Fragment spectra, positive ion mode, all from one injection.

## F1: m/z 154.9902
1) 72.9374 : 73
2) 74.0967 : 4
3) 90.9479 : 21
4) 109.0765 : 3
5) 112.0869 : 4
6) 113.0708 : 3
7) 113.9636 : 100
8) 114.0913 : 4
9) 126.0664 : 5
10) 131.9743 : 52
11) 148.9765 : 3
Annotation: Likely inorganic or metal-containing ion. Elutes at 9.5 min.

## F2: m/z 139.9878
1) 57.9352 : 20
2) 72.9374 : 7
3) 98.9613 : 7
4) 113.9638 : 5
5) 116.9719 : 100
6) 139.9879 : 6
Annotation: Likely inorganic or metal-containing ion. Elutes at 9.5 min.

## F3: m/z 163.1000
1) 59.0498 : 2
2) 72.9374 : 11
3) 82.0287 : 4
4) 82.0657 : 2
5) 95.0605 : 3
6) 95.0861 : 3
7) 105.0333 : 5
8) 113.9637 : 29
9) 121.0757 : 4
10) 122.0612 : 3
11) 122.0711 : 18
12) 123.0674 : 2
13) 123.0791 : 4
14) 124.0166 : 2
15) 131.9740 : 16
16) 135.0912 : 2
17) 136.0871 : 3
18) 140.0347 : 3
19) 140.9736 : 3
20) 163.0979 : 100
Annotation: Small ions: 82.0657 C5H8N+. Elutes at 9.5 min.

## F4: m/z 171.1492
1) 55.0547 : 4 (C4H7+ (C5H12N2O lost))
2) 72.0446 : 65 (C3H6NO+ (C6H13N lost))
3) 72.9374 : 10
4) 83.0858 : 16 (C6H11+ (C3H8N2O lost))
5) 89.0710 : 89 (C3H9N2O+ (C6H10 lost))
6) 92.0496 : 3
7) 93.0575 : 4
8) 116.9719 : 4
9) 129.9585 : 3
10) 147.9690 : 4
11) 171.1491 : 100 (C9H19N2O+ (precursor))
Annotation: [M+H]+ of C9H18N2O; best candidate, uncertain: 3-Cyclohexyl-1,1-dimethylurea, CN(C)C(=O)NC1CCCCC1. Elutes at 9.5 min.
Possible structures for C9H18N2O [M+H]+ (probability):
- 3-Cyclohexyl-1,1-dimethylurea, CN(C)C(=O)NC1CCCCC1 0.59
- other 0.41

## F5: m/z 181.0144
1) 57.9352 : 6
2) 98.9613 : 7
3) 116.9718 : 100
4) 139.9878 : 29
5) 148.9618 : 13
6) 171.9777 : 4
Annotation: Likely inorganic or metal-containing ion. Elutes at 9.5 min.

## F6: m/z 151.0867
1) 68.0498 : 28 (C4H6N+ (C4H5NO lost))
2) 69.0450 : 4 (C3H5N2+ (C5H6O lost))
3) 70.0290 : 4 (C3H4NO+ (C5H7N lost))
4) 74.0445 : 2
5) 82.0651 : 4 (C5H8N+ (C3H3NO lost))
6) 83.0606 : 11 (C4H7N2+ (C4H4O lost))
7) 87.0040 : 15
8) 88.0043 : 30
9) 89.0598 : 3
10) 95.0855 : 3 (C7H11+ (CN2O lost))
11) 97.0094 : 12
12) 105.0700 : 3
13) 109.0759 : 29 (C6H9N2+ (C2H2O lost))
14) 109.1007 : 3
15) 110.0600 : 16 (C6H8NO+ (C2H3N lost))
16) 110.0712 : 28
17) 111.0201 : 3
18) 113.9632 : 3
19) 115.9636 : 4
20) 123.0915 : 16 (C7H11N2+ (CO lost))
21) 124.0866 : 11
22) 131.9744 : 3
23) 133.0757 : 5 (C8H9N2+ (H2O lost))
24) 134.0714 : 9
25) 141.0652 : 4
26) 151.0865 : 100 (C8H11N2O+ (precursor))
Annotation: Composition C8H11N2O+; not identified further. Elutes at 9.5 min.

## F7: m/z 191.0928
1) 54.0743 : 3
2) 68.0499 : 3 (C4H6N+ (C5H5N3O lost))
3) 95.0232 : 3 (C4H3N2O+ (C5H8N2 lost))
4) 108.0555 : 5 (C5H6N3+ (C4H5NO lost))
5) 109.0397 : 4 (C5H5N2O+ (C4H6N2 lost))
6) 148.0866 : 5 (C8H10N3+ (HNCO lost))
7) 149.0235 : 6
8) 149.0712 : 4 (C8H9N2O+ (CH2N2 lost))
9) 149.0822 : 16 (C7H9N4+ (C2H2O lost))
10) 150.0661 : 13 (C7H8N3O+ (C2H3N lost))
11) 155.1882 : 3
12) 191.0928 : 100 (C9H11N4O+ (precursor))
Annotation: Tentative composition C9H11N4O+. Elutes at 9.5 min.

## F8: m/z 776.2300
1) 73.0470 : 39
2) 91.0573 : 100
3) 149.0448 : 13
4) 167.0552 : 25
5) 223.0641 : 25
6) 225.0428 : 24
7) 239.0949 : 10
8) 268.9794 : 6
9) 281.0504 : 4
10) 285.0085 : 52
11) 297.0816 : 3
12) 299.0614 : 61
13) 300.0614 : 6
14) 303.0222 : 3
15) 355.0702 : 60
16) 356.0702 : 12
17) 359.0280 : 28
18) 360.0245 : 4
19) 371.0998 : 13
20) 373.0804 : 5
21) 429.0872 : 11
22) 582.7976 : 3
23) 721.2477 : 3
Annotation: Likely siloxane background ion. Elutes at 9.6 min.

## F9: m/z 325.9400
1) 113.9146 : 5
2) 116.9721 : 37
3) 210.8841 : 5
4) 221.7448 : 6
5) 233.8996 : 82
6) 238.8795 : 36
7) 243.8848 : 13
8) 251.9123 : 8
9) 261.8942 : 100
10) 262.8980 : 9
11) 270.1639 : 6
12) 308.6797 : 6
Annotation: Likely inorganic or metal-containing ion. Elutes at 9.6 min.

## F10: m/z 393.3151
1) 57.0703 : 8 (C4H9+)
2) 69.0702 : 49 (C5H9+)
3) 81.0700 : 5 (C6H9+)
4) 83.0856 : 13 (C6H11+)
5) 95.0855 : 5 (C7H11+)
6) 97.0646 : 3
7) 109.1012 : 8 (C8H13+)
8) 121.1012 : 3
9) 123.1167 : 3
10) 171.1168 : 3
11) 173.0959 : 3
12) 183.1168 : 4 (C14H15+)
13) 197.1323 : 3
14) 199.1116 : 4 (C14H15O+ (C14H26 lost))
15) 211.1478 : 3 (C16H19+ (C12H22O lost))
16) 215.1433 : 3
17) 224.1558 : 3
18) 227.1428 : 3
19) 241.1588 : 3
20) 253.1584 : 11 (C18H21O+ (C10H20 lost))
21) 267.1740 : 8 (C19H23O+ (C9H18 lost))
22) 268.1818 : 84 (C19H24O+•)
23) 269.1868 : 12
24) 393.3150 : 100 (C28H41O+ (precursor))
Annotation: [M+H]+ of C28H40O; best candidate, uncertain: Ergosta-4,6,8(14),22-tetraen-3-one, CC(C)C(C)C=CC(C)C1CCC2=C3C=CC4=CC(=O)CCC4(C)C3CCC21C. Elutes at 9.6 min.
Possible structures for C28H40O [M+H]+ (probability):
- Ergosta-4,6,8(14),22-tetraen-3-one, CC(C)C(C)C=CC(C)C1CCC2=C3C=CC4=CC(=O)CCC4(C)C3CCC21C 0.68
- other 0.32

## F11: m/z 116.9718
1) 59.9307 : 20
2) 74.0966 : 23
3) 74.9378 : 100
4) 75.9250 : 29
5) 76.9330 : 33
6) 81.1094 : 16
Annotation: Likely inorganic or metal-containing ion. Elutes at 9.7 min.

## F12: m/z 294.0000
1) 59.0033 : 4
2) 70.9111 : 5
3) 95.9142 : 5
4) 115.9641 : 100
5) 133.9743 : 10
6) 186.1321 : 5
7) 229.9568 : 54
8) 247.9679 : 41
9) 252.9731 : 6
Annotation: Likely inorganic or metal-containing ion. Elutes at 9.7 min.

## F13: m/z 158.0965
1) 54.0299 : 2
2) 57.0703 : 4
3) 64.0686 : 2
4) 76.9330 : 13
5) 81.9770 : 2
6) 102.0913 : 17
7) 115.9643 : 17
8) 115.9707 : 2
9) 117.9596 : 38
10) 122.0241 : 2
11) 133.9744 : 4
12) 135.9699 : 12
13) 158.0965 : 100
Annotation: Likely inorganic or metal-containing ion. Elutes at 9.8 min.

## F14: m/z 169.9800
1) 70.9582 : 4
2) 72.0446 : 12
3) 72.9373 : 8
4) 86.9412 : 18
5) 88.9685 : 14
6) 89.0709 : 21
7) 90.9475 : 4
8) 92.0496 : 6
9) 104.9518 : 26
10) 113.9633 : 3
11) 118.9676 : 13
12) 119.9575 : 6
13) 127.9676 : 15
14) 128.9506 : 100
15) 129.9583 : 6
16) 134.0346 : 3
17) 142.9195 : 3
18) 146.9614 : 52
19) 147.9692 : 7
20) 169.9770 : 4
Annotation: Likely inorganic or metal-containing ion. Elutes at 9.8 min.

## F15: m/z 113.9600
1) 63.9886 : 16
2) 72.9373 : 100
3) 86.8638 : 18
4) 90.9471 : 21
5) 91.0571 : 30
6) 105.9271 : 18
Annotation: Likely inorganic or metal-containing ion. Elutes at 9.8 min.

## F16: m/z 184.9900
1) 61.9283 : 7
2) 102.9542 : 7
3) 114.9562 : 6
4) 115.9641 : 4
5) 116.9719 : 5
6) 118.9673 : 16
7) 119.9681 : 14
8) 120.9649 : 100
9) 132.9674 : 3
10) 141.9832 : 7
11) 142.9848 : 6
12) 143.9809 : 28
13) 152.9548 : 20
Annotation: Likely inorganic or metal-containing ion. Elutes at 9.9 min.

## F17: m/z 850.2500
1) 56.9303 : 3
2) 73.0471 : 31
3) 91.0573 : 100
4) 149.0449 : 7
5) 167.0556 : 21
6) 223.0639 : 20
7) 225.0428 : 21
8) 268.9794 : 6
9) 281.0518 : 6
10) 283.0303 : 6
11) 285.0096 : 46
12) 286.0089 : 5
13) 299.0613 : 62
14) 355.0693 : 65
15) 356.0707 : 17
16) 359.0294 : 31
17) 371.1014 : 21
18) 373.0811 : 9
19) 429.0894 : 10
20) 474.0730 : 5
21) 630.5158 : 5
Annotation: Likely siloxane background ion. Elutes at 9.9 min.

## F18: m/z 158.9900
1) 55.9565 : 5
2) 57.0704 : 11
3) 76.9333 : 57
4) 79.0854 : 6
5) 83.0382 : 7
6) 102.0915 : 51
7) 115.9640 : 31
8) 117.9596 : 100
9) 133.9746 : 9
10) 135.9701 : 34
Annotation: Likely inorganic or metal-containing ion. Elutes at 9.9 min.

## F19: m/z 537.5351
1) 58.9603 : 4
2) 131.9910 : 5
3) 133.0970 : 5 (C5H13N2O2+)
4) 158.8410 : 6
5) 224.9158 : 6
6) 281.2948 : 26 (C18H37N2+)
7) 282.2782 : 100 (C18H36NO+)
8) 283.2845 : 6
9) 290.9766 : 5
10) 299.3042 : 11
11) 301.0243 : 6
12) 309.2569 : 6
Annotation: [M+H]+ of C34H68N2O2; a weak lead is N-[2-(hexadecanoylamino)ethyl]hexadecanamide, CCCCCCCCCCCCCCCC(=O)NCCNC(=O)CCCCCCCCCCCCCCC or something close to it. Likely class: Fatty Acyls. Elutes at 9.9 min.
Possible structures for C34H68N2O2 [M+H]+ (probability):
- N-[2-(hexadecanoylamino)ethyl]hexadecanamide, CCCCCCCCCCCCCCCC(=O)NCCNC(=O)CCCCCCCCCCCCCCC 0.66
- other 0.34

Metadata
Source given for the study: C57BL/6N
MS platform: Q Exactive
Run details: material: rodent bedding; extract: methanol-water (1:1); latitude and longitude as deposited: 42.06 N, 87.67 W; method: C18 reverse phase, positive mode, Q Exactive; time: necropsy
Study: ONR Primary - Stool
